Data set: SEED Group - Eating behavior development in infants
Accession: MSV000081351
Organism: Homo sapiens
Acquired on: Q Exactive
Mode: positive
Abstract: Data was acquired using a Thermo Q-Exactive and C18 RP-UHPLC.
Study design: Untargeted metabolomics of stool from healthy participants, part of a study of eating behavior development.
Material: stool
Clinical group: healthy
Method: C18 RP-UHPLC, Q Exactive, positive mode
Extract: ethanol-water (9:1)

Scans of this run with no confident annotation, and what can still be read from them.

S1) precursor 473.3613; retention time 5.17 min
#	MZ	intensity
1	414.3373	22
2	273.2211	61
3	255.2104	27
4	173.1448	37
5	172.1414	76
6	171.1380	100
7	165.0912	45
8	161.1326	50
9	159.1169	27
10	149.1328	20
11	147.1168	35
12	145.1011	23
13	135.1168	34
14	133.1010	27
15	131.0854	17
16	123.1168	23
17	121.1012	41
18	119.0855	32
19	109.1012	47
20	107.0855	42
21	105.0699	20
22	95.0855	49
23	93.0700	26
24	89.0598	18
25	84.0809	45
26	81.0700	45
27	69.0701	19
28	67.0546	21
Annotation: Fragments with one fitting formula: 171.1380 C10H19O2+, 161.1326 C12H17+, 159.1169 C12H15+, 149.1328 C11H17+, 147.1168 C11H15+, 145.1011 C11H13+, 135.1168 C10H15+, 133.1010 C10H13+, 131.0854 C10H11+, 123.1168 C9H15+, 121.1012 C9H13+, 119.0855 C9H11+, 109.1012 C8H13+, 107.0855 C8H11+, 105.0699 C8H9+, 95.0855 C7H11+, 93.0700 C7H9+, 89.0598 C4H9O2+, 84.0809 C5H10N+, 81.0700 C6H9+, 69.0701 C5H9+, 67.0546 C5H7+. Often a marker: 89.0598 (polyethylene glycol unit), 84.0809 (lysine or pipecolate immonium); isomers are possible. No formula scored well. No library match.

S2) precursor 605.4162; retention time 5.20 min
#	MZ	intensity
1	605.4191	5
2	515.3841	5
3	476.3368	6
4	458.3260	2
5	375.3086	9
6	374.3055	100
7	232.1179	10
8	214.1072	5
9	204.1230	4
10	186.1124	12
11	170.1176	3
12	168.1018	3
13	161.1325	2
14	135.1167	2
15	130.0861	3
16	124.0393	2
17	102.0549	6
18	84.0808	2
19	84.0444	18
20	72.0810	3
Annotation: Best ion formula, uncertain: C34H57N2O7+. Estimated probability 0.53.
Fragment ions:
  605.4191: precursor
  515.3841: C31H51N2O4+ (loss of C3H6O3)
  476.3368: C28H46NO5+
  374.3055: C24H40NO2+
  232.1179: C10H18NO5+
  214.1072: C10H16NO4+
  186.1124: C9H16NO3+
  102.0549: C4H8NO2+
  84.0444: C4H6NO+

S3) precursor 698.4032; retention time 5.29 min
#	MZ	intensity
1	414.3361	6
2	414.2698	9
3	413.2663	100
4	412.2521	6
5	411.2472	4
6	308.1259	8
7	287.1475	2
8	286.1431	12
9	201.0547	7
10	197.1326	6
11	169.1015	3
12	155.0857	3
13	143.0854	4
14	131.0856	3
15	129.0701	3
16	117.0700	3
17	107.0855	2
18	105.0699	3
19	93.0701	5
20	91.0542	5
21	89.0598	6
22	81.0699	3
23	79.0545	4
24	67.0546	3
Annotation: Fragments with one fitting formula: 93.0701 C7H9+, 89.0598 C4H9O2+. Candidate ion formulas, none certain: C36H61NO10P+ (score 0.11, explains 100%). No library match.

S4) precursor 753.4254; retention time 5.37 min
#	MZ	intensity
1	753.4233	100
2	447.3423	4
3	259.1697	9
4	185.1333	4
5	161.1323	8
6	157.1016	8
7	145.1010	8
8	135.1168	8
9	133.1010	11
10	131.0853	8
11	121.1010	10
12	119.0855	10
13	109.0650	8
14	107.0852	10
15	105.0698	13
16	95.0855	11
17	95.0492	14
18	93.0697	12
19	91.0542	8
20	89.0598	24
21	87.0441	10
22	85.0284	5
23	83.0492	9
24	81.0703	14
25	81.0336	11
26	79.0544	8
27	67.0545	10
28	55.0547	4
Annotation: Fragments with one fitting formula: 161.1323 C12H17+, 157.1016 C12H13+, 145.1010 C11H13+, 135.1168 C10H15+, 133.1010 C10H13+, 131.0853 C10H11+, 121.1010 C9H13+, 119.0855 C9H11+, 109.0650 C7H9O+, 107.0852 C8H11+, 105.0698 C8H9+, 95.0855 C7H11+, 95.0492 C6H7O+, 93.0697 C7H9+, 91.0542 C7H7+, 89.0598 C4H9O2+, 87.0441 C4H7O2+, 85.0284 C4H5O2+, 83.0492 C5H7O+, 81.0703 C6H9+, 81.0336 C5H5O+, 79.0544 C6H7+, 67.0545 C5H7+, 55.0547 C4H7+. Often a marker: 91.0542 (benzyl or tropylium), 89.0598 (polyethylene glycol unit); isomers are possible. No formula scored well. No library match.

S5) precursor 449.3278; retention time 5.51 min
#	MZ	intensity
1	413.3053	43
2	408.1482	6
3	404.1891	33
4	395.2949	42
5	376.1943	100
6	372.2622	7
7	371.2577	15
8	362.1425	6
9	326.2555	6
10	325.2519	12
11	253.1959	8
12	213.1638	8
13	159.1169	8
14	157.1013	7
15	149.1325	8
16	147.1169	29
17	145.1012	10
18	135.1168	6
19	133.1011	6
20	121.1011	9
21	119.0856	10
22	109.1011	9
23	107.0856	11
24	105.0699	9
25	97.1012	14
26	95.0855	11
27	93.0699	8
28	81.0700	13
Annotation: Best ion formula, uncertain: C27H45O5+. Class: Steroids and steroid derivatives. A better scan would help confirm this. Estimated probability 0.87.
Fragment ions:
  413.3053: C27H41O3+ (loss of 2 H2O)
  395.2949: C27H39O2+ (loss of 3 H2O)
  371.2577: C24H35O3+ (loss of C3H10O2)
  213.1638: C16H21+
  159.1169: C12H15+
  157.1013: C12H13+
  149.1325: C11H17+
  147.1169: C11H15+
  145.1012: C11H13+
  135.1168: C10H15+
  133.1011: C10H13+
  121.1011: C9H13+
  119.0856: C9H11+
  109.1011: C8H13+
  107.0856: C8H11+
  105.0699: C8H9+
  97.1012: C7H13+
  95.0855: C7H11+
  93.0699: C7H9+
  81.0700: C6H9+

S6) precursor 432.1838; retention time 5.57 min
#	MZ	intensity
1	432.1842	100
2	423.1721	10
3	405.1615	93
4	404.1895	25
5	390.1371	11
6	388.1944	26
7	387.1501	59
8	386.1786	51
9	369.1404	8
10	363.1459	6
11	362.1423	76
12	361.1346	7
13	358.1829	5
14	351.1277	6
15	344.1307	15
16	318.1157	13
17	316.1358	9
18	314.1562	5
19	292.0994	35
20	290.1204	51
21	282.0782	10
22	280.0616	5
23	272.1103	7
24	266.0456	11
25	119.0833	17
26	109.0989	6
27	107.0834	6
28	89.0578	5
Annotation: Losses from the precursor: CO to 404.1895, C3H6 to 390.1371, CO2 to 388.1944, CH2O2 to 386.1786. Candidate ion formulas, none certain: C23H30NO5S+ (score 0.57, explains 86%); C17H31NNaO10+ (score 0.27, explains 93%). Top candidate: [M+H]+ of C23H29NO5S. If C23H30NO5S+: peaks explained: 404.1895 C22H30NO4S+, 390.1371 C20H24NO5S+, 388.1944 C22H30NO3S+, 386.1786 C22H28NO3S+, 362.1423 C19H24NO4S+, 358.1829 C21H28NO2S+, 351.1277 C18H23O5S+, 344.1307 C19H22NO3S+, 318.1157 C17H20NO3S+, 316.1358 C18H22NO2S+, 314.1562 C19H24NOS+, 292.0994 C15H18NO3S+, 290.1204 C16H20NO2S+, 282.0782 C13H16NO4S+, 272.1103 C16H18NOS+. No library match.

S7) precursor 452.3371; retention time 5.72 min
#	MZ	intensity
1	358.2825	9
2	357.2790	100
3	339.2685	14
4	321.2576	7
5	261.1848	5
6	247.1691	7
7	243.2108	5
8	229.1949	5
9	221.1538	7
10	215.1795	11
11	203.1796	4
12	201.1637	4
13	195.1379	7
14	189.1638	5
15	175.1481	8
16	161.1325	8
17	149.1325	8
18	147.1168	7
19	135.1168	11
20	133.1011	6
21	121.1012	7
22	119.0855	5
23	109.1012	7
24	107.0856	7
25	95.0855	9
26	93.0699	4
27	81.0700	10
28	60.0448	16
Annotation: Tentatively CC(=O)OC1CCC2(C)C(CCC3C2CC(O)C2(C)C(C(C)CCC(=O)O)CCC32)C1 or a related isomer (C26H42O5, [M+NH4]+). Estimated probability 0.51.
Ranked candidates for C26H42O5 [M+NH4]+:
  CC(=O)OC1CC2CC(O)CCC2(C)C2CCC3(C)C(C(C)CCC(=O)O)CCC3C12, p=0.11
  CC(=O)OC1CCC2(C)C(CCC3C2CC(O)C2(C)C(C(C)CCC(=O)O)CCC32)C1, p=0.10
  CC(=O)OC1CCC2(C)C(C1)CC(O)C1C2CCC2(C)C(C(C)CCC(=O)O)CCC12, p=0.09
  CC(=O)OC1CC2C(CCC3CC(O)CCC32C)C2CCC(C(C)CCC(=O)O)C12C, p=0.05
  not listed, p=0.65
Fragment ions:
  357.2790: C24H37O2+ (loss of C2H9NO3)
  339.2685: C24H35O+
  321.2576: C24H33+
  261.1848: C17H25O2+
  247.1691: C16H23O2+
  243.2108: C18H27+
  229.1949: C17H25+
  221.1538: C14H21O2+
  215.1795: C16H23+
  203.1796: C15H23+
  201.1637: C15H21+
  195.1379: C12H19O2+
  189.1638: C14H21+
  175.1481: C13H19+
  161.1325: C12H17+
  149.1325: C11H17+
  147.1168: C11H15+
  135.1168: C10H15+
  133.1011: C10H13+
  121.1012: C9H13+
  119.0855: C9H11+
  109.1012: C8H13+
  107.0856: C8H11+
  95.0855: C7H11+
  93.0699: C7H9+
  81.0700: C6H9+

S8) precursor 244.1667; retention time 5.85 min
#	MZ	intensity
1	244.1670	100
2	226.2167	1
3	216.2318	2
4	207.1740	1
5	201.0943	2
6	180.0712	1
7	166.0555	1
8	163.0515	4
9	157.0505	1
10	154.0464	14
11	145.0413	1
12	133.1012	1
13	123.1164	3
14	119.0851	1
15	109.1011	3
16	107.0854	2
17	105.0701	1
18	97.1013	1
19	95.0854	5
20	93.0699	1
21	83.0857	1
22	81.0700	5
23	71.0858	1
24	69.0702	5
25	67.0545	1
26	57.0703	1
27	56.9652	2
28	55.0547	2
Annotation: Ion formula C14H23NNaO+; adduct and structure open. This ion alone may not settle the call.

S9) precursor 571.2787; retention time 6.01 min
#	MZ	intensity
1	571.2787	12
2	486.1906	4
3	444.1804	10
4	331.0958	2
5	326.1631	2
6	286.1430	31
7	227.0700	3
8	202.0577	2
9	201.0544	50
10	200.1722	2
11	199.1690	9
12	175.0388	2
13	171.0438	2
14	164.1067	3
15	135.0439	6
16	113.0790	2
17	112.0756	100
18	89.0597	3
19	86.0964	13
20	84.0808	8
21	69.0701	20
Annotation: Ion C34H39N2O6+, likely [M+H]+ of C34H38N2O6; structure open. Estimated probability 0.97.
Ranked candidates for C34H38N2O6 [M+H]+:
  O=C(C=CC1C(c2ccc3c(c2)OCO3)C(C=CC(=O)N2CCCCC2)C1c1ccc2c(c1)OCO2)N1CCCCC1, p=0.15
  Pipercyclobutanamide A(rel), O=C(C=CC1C(C=Cc2ccc3c(c2)OCO3)C(C(=O)N2CCCCC2)C1c1ccc2c(c1)OCO2)N1CCCCC1, p=0.11
  O=C(C=CC1C(c2ccc3c(c2)OCO3)C=CC(C(=O)N2CCCCC2)C1c1ccc2c(c1)OCO2)N1CCCCC1, p=0.09
  O=C(C1C(C=Cc2ccc3c(c2)OCO3)C(C=Cc2ccc3c(c2)OCO3)C1C(=O)N1CCCCC1)N1CCCCC1, p=0.04
  O=C(C1C=CC(c2ccc3c(c2)OCO3)C(C=Cc2ccc3c(c2)OCO3)C1C(=O)N1CCCCC1)N1CCCCC1, p=0.03
  not listed, p=0.58
Fragment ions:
  571.2787: precursor
  486.1906: C29H28NO6+ (loss of C5H11N)
  444.1804: C27H26NO5+
  286.1430: C17H20NO3+
  201.0544: C12H9O3+
  199.1690: C12H23O2+
  135.0439: C8H7O2+
  112.0756: C6H10NO+
  86.0964: C5H12N+
  84.0808: C5H10N+
  69.0701: C5H9+

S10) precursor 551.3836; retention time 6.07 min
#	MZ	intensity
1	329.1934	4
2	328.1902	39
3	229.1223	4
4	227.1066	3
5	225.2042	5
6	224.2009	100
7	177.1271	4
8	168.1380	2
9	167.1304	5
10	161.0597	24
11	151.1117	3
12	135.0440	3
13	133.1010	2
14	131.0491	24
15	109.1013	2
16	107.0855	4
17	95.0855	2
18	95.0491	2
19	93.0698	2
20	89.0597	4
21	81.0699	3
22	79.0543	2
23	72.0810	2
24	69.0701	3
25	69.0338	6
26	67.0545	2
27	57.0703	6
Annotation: Fragments with one fitting formula: 69.0338 C4H5O+, 57.0703 C4H9+. Candidate ion formulas, none certain: C34H51N2O4+ (score 0.35, explains 93%). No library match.

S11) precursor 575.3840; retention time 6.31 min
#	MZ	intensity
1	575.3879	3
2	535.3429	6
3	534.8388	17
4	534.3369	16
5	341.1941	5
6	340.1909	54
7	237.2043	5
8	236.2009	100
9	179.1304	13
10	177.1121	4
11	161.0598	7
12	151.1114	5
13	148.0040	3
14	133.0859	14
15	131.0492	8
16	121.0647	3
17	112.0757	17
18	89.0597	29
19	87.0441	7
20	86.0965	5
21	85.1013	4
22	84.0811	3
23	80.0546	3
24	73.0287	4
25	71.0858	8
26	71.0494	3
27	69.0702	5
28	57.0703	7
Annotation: Fragments with one fitting formula: 133.0859 C6H13O3+, 112.0757 C6H10NO+, 89.0597 C4H9O2+, 87.0441 C4H7O2+, 86.0965 C5H12N+, 71.0858 C5H11+, 69.0702 C5H9+, 57.0703 C4H9+. Often a marker: 89.0597 (polyethylene glycol unit); isomers are possible. No formula scored well. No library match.

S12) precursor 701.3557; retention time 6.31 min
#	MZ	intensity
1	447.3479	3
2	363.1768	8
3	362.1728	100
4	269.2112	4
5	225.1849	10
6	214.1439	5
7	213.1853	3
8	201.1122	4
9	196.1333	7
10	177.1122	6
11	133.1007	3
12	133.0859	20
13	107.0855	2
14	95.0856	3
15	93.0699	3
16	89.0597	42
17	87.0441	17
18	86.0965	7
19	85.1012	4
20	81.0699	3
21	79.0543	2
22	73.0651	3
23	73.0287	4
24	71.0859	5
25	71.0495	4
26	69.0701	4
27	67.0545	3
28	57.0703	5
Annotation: Fragments with one fitting formula: 133.0859 C6H13O3+, 89.0597 C4H9O2+, 87.0441 C4H7O2+, 86.0965 C5H12N+, 71.0859 C5H11+. Often a marker: 133.0859 (polyethylene glycol unit), 89.0597 (polyethylene glycol unit); isomers are possible. No formula scored well. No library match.

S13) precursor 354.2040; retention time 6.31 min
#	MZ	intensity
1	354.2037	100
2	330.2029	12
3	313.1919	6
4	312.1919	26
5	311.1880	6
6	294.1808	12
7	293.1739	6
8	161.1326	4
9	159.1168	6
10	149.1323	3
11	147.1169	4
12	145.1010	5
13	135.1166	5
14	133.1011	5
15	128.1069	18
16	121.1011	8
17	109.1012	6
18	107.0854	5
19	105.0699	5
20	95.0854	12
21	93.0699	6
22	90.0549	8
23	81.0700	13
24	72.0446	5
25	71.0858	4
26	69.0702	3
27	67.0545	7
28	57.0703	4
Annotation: Tentatively N-isobutyl-9-(3,4-methylenedioxyphenyl)nona-8-enamide, CC(C)CNC(=O)CCCCCCC=Cc1ccc2c(c1)OCO2 (C20H29NO3, [M+Na]+). This ion alone may not settle the call. Estimated probability 0.56.
Fragment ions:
  354.2037: precursor
  312.1919: C18H27NNaO2+ (loss of C2H2O)
  293.1739: C18H24NNaO+•
  161.1326: C12H17+
  159.1168: C12H15+
  149.1323: C11H17+
  147.1169: C11H15+
  145.1010: C11H13+
  135.1166: C10H15+
  133.1011: C10H13+
  128.1069: C7H14NO+
  121.1011: C9H13+
  109.1012: C8H13+
  107.0854: C8H11+
  105.0699: C8H9+
  95.0854: C7H11+
  93.0699: C7H9+
  90.0549: C3H8NO2+
  81.0700: C6H9+
  72.0446: C3H6NO+
  71.0858: C5H11+
  69.0702: C5H9+
  67.0545: C5H7+
  57.0703: C4H9+

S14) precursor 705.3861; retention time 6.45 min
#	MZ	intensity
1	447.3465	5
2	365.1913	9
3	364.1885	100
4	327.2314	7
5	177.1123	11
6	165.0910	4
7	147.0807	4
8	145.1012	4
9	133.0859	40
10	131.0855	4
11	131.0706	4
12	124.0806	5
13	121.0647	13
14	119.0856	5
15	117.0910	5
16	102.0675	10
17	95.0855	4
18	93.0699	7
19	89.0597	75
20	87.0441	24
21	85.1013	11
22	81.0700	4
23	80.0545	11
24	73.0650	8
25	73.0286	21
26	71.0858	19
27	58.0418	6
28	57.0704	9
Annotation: Tentatively Pipernonaline, O=C(C=CCCCCC=Cc1ccc2c(c1)OCO2)N1CCCCC1 (C21H27NO3, [2M+Na]+). Class: Benzodioxoles. This ion alone may not settle the call. Estimated probability 0.61.
Fragment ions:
  364.1885: C21H27NNaO3+
  327.2314: C22H31O2+
  165.0910: C10H13O2+
  147.0807: C10H11O+
  145.1012: C11H13+
  131.0855: C10H11+
  131.0706: C6H11O3+
  121.0647: C8H9O+
  119.0856: C9H11+
  117.0910: C6H13O2+
  95.0855: C7H11+
  93.0699: C7H9+
  87.0441: C4H7O2+
  85.1013: C6H13+
  81.0700: C6H9+
  73.0650: C4H9O+
  73.0286: C3H5O2+
  71.0858: C5H11+
  57.0704: C4H9+

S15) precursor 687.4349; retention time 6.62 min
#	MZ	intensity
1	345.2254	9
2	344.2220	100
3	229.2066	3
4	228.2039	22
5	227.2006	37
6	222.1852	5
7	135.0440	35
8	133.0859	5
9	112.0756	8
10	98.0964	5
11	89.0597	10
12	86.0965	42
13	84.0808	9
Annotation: The ion at 344.2220 would be the monomer if this is a proton-bound dimer. Fragments with one fitting formula: 89.0597 C4H9O2+, 86.0965 C5H12N+, 84.0808 C5H10N+. Often a marker: 86.0965 (leucine or isoleucine immonium); isomers are possible. No formula scored well. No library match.

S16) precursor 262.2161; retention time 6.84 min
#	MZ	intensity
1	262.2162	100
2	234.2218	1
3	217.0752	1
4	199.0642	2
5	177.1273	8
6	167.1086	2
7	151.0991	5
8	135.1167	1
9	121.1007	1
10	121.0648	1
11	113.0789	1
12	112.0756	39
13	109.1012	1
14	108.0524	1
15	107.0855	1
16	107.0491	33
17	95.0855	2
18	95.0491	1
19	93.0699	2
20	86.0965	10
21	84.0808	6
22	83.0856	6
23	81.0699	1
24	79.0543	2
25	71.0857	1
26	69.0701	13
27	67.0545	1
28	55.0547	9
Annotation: Tentatively the lipid FA 12:3 amide of piperidine (C17H27NO, [M+H]+). Estimated probability 0.66.
Fragment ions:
  262.2162: precursor
  177.1273: C12H17O+ (loss of C5H11N)
  151.0991: C9H13NO+•
  112.0756: C6H10NO+
  107.0491: C7H7O+
  95.0855: C7H11+
  93.0699: C7H9+
  86.0965: C5H12N+
  84.0808: C5H10N+
  83.0856: C6H11+
  79.0543: C6H7+
  69.0701: C5H9+
  55.0547: C4H7+

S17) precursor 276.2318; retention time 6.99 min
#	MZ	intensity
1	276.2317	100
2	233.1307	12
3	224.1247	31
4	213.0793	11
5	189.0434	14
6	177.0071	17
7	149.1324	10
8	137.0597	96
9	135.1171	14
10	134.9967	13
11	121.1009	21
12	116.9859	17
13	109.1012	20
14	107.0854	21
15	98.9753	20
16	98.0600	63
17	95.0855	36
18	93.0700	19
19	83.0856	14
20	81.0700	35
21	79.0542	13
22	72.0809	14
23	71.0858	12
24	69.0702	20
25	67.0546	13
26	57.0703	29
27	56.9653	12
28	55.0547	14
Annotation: Fragments with one fitting formula: 149.1324 C11H17+, 135.1171 C10H15+, 121.1009 C9H13+, 109.1012 C8H13+, 107.0854 C8H11+, 98.0600 C5H8NO+, 95.0855 C7H11+, 93.0700 C7H9+, 83.0856 C6H11+, 81.0700 C6H9+, 79.0542 C6H7+, 72.0809 C4H10N+, 71.0858 C5H11+, 69.0702 C5H9+, 67.0546 C5H7+, 57.0703 C4H9+, 55.0547 C4H7+. No formula scored well. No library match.

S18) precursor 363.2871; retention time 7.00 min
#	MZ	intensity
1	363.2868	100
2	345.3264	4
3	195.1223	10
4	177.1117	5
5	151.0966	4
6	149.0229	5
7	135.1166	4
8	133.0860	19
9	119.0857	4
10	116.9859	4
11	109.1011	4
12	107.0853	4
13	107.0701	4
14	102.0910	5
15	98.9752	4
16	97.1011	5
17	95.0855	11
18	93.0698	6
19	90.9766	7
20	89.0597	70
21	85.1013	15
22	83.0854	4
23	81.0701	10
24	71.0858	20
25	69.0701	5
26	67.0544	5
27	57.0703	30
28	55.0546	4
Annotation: Ion C21H40NaO3+, likely [M+Na]+ of C21H40O3; structure open. Estimated probability 0.74.
Fragment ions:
  363.2868: precursor
  135.1166: C10H15+
  119.0857: C9H11+
  109.1011: C8H13+
  107.0853: C8H11+
  107.0701: C4H11O3+
  97.1011: C7H13+
  95.0855: C7H11+
  93.0698: C7H9+
  85.1013: C6H13+
  83.0854: C6H11+
  81.0701: C6H9+
  71.0858: C5H11+
  69.0701: C5H9+
  67.0544: C5H7+
  57.0703: C4H9+
  55.0546: C4H7+

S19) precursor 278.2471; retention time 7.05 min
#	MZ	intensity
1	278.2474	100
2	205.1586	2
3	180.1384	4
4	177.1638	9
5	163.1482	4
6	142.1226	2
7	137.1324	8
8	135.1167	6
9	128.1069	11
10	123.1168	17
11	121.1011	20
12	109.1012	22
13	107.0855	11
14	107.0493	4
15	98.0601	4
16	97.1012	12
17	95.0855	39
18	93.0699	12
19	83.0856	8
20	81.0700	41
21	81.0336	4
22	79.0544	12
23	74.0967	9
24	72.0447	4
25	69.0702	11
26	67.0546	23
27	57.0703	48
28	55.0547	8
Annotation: Tentatively the lipid FA 18:3 amide (C18H31NO, [M+H]+). Estimated probability 0.63.
Fragment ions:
  278.2474: precursor
  205.1586: C14H21O+ (loss of C4H11N)
  180.1384: C11H18NO+ (loss of C7H14)
  177.1638: C13H21+
  163.1482: C12H19+
  142.1226: C8H16NO+
  137.1324: C10H17+
  135.1167: C10H15+
  128.1069: C7H14NO+
  123.1168: C9H15+
  121.1011: C9H13+
  109.1012: C8H13+
  107.0855: C8H11+
  107.0493: C7H7O+
  98.0601: C5H8NO+
  97.1012: C7H13+
  95.0855: C7H11+
  93.0699: C7H9+
  83.0856: C6H11+
  81.0700: C6H9+
  81.0336: C5H5O+
  79.0544: C6H7+
  74.0967: C4H12N+
  72.0447: C3H6NO+
  69.0702: C5H9+
  67.0546: C5H7+
  57.0703: C4H9+
  55.0547: C4H7+
